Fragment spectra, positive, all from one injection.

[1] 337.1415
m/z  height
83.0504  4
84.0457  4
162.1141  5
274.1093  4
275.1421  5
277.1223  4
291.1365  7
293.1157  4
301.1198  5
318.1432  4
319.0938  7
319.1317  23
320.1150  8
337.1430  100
Likely formula C16H20N2O6 ([M+H]+, ion C16H21N2O6+). A better scan would help confirm this. Estimated probability 0.74. Retention 2.7 min.

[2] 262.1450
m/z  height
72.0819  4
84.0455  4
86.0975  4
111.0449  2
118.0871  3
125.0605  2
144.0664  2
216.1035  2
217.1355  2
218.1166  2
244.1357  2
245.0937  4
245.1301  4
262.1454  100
Composition C15H20NO3+; not identified further. Estimated probability 0.99. Retention 2.7 min.

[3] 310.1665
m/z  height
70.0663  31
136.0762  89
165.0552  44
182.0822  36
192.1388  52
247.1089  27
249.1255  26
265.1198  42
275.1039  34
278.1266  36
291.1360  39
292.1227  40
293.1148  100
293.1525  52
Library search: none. No confident formula. By mass alone: 70.0663 C4H8N+. Retention 2.7 min.

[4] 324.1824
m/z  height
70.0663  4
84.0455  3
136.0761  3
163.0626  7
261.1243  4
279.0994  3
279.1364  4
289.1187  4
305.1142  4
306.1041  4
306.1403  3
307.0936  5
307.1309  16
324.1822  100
Ion formula probably C17H26NO5+. Retention 2.8 min.

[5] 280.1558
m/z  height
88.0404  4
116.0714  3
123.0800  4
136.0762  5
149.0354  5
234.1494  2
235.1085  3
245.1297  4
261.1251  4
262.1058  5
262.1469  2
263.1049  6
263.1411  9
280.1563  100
Fragment formulas: 136.0762 C8H10NO+, 88.0404 C3H6NO2+. Ion formula probably C15H22NO4+. Retention 2.8 min.

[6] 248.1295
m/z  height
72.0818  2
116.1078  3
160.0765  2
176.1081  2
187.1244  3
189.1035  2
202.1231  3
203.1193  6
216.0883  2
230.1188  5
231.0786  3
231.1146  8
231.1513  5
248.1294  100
Fragments: 230.1188 C14H16NO2+, 202.1231 C13H16NO+. Likely formula C14H17NO3 ([M+H]+, ion C14H18NO3+). Estimated probability 0.82. Retention 2.8 min.

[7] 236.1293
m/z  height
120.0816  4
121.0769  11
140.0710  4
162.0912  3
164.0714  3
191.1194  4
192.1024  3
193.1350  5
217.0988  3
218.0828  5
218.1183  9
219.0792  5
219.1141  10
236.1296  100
Likely formula C13H17NO3 ([M+H]+, ion C13H18NO3+). Retention 2.8 min.

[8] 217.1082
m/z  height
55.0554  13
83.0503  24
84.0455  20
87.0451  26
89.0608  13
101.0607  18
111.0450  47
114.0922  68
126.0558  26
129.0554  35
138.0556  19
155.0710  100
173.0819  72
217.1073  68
[M+H]+ of C10H16O5; best candidate, uncertain: Lactone G (AA-DEG), O=C1CCCCC(=O)OCCOCCO1. A better scan would help confirm this. Estimated probability 0.58. Retention 2.8 min.
Chance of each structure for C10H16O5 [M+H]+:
  Lactone G (AA-DEG), O=C1CCCCC(=O)OCCOCCO1 (58%)
  not listed (42%)

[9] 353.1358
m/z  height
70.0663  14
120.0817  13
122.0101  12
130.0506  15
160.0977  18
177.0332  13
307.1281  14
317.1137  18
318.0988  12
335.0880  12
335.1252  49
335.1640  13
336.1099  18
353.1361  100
Fragment formulas: 336.1099 C16H18NO7+, 335.1252 C16H19N2O6+, 317.1137 C16H17N2O5+, 160.0977 C7H14NO3+, 130.0506 C5H8NO3+, 70.0663 C4H8N+. Ion formula probably C16H21N2O7+. Estimated probability 0.63. Retention 2.9 min.

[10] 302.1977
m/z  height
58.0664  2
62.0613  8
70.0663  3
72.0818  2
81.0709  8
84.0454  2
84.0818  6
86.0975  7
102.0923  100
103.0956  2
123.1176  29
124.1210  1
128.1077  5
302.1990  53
Main product ions: 123.1176 C9H15+, 102.0923 C5H12NO+, 81.0709 C6H9+, 62.0613 C2H8NO+. [M+H]+ of C15H27NO5; best candidate, uncertain: CC1(C)CC(OC(=O)CCC(=O)O)CC(C)(C)N1CCO. Estimated probability 0.63. Retention 2.9 min.
Chance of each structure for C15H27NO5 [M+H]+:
  CC1(C)CC(OC(=O)CCC(=O)O)CC(C)(C)N1CCO (63%)
  CC1(C)CC(O)CC(C)(C)N1CCOC(=O)CCC(=O)O (5%)
  CCON1C(C)(C)CC(OC(=O)CCC(=O)O)CC1(C)C (4%)
  CC(O)N1C(C)(C)CC(OC(=O)CCC(=O)O)CC1(C)C (3%)
  not listed (25%)

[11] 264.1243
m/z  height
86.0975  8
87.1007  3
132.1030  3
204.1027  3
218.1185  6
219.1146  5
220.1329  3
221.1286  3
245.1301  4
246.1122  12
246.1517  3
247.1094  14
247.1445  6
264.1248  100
Fragment formulas: 218.1185 C13H16NO2+, 86.0975 C5H12N+. Likely formula C14H17NO4 ([M+H]+, ion C14H18NO4+). Retention 2.9 min.

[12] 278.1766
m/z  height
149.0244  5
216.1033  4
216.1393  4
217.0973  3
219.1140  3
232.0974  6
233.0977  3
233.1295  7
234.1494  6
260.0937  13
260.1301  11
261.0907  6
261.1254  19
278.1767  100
Ion formula probably C16H24NO3+. Retention 2.9 min.

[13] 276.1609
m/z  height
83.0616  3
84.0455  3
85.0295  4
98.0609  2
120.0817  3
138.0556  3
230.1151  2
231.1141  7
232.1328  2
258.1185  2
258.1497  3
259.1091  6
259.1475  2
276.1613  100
Ion formula probably C16H22NO3+. Estimated probability 0.68. Retention 2.9 min.

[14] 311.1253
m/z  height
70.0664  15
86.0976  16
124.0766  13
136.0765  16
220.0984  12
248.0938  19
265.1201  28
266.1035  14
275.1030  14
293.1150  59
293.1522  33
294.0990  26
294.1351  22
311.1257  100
Fragment formulas: 294.0990 C14H16NO6+, 293.1150 C14H17N2O5+, 265.1201 C13H17N2O4+, 248.0938 C13H14NO4+. Likely formula C14H18N2O6 ([M+H]+, ion C14H19N2O6+). Estimated probability 0.83. Retention 2.9 min.

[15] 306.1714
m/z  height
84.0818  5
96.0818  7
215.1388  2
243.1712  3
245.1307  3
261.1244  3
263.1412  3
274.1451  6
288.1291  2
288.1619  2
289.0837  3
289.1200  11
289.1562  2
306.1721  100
Composition C17H24NO4+; not identified further. A better scan would help confirm this. Retention 2.9 min.

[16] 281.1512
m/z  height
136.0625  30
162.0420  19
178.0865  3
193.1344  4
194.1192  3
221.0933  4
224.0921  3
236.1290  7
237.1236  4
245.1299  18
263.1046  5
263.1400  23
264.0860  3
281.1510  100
Ion formula probably C14H21N2O4+. Estimated probability 0.57. Retention 2.9 min.

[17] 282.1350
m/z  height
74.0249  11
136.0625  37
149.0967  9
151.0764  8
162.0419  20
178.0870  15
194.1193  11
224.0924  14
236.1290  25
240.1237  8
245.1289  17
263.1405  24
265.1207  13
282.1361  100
Likely formula C14H19NO5 ([M+H]+, ion C14H20NO5+). Estimated probability 0.88. Retention 2.9 min.

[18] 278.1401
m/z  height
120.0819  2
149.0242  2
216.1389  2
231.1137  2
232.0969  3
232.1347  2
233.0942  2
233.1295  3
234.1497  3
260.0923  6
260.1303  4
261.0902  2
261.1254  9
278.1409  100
Likely formula C15H19NO4 ([M+H]+, ion C15H20NO4+). Estimated probability 0.74. Retention 2.9 min.

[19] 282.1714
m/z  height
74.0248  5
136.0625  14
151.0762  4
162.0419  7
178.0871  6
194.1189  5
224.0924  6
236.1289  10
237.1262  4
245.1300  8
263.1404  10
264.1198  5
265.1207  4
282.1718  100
Ion formula probably C15H24NO4+. Retention 2.9 min.

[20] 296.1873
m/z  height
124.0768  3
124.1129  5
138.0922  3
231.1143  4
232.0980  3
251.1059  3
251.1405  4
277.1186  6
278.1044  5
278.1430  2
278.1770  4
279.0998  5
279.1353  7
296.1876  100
Ion formula probably C16H26NO4+. A better scan would help confirm this. Retention 3.0 min.

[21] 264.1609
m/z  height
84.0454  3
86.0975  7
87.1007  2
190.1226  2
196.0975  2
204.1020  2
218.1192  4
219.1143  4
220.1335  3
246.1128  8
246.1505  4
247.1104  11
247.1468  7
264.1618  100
Fragment formulas: 246.1505 C15H20NO2+, 220.1335 C13H18NO2+, 218.1192 C13H16NO2+, 196.0975 C10H14NO3+, 86.0975 C5H12N+, 84.0454 C4H6NO+. Likely formula C15H21NO3 ([M+H]+, ion C15H22NO3+). Retention 3.0 min.

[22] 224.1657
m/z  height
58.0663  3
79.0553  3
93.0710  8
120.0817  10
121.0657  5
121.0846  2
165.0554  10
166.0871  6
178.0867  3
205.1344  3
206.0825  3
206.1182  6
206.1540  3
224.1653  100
Ion formula probably C13H22NO2+. Estimated probability 0.88. Retention 3.0 min.

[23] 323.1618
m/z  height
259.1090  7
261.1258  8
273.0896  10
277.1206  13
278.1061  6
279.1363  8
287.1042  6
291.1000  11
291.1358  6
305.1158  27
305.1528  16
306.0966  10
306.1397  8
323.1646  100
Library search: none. No confident formula. Losses from the precursor: H2O to 305.1528, CH4O to 291.1358, C2H6O to 277.1206. Retention 3.0 min.

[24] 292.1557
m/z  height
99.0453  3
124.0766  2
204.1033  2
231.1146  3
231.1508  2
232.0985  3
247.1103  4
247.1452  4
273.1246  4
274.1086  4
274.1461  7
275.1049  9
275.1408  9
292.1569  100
Main product ions: 274.1461 C16H20NO3+, 99.0453 C5H7O2+. Ion formula probably C16H22NO4+. Estimated probability 0.88. Retention 3.0 min.

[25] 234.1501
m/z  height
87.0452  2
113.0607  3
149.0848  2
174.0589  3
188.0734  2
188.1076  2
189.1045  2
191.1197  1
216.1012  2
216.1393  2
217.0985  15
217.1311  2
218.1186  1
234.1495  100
Peaks explained: 113.0607 C6H9O2+, 87.0452 C4H7O2+. Ion formula probably C14H20NO2+. Retention 3.0 min.

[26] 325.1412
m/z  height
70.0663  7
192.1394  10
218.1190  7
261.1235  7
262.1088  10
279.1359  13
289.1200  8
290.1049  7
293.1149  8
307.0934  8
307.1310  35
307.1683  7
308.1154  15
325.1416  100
Main product ions: 308.1154 C15H18NO6+, 307.1310 C15H19N2O5+. Likely formula C15H20N2O6 ([M+H]+, ion C15H21N2O6+). Estimated probability 0.71. Retention 3.0 min.

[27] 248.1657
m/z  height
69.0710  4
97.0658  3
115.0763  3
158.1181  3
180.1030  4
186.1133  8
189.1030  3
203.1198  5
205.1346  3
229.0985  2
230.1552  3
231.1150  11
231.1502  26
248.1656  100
Ion formula probably C15H22NO2+. Retention 3.0 min.

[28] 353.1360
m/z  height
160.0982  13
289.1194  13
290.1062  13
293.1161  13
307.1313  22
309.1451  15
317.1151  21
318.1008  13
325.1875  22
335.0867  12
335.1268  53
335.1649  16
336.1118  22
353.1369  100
Peaks explained: 335.1268 C16H19N2O6+, 318.1008 C16H16NO6+, 317.1151 C16H17N2O5+, 309.1451 C15H21N2O5+, 307.1313 C15H19N2O5+, 160.0982 C7H14NO3+. Ion formula probably C16H21N2O7+. Estimated probability 0.85. Retention 3.1 min.

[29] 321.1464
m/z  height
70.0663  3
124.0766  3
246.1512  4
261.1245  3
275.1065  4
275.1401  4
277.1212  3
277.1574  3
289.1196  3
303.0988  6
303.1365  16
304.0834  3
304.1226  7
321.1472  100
Ion formula probably C16H21N2O5+. Estimated probability 0.81. Retention 3.1 min.

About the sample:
Source given for the study: environmental samples
Extract: PPL solid-phase extraction
Material: algae extract 45% in marine DOM
Method: laboratory 12
Title: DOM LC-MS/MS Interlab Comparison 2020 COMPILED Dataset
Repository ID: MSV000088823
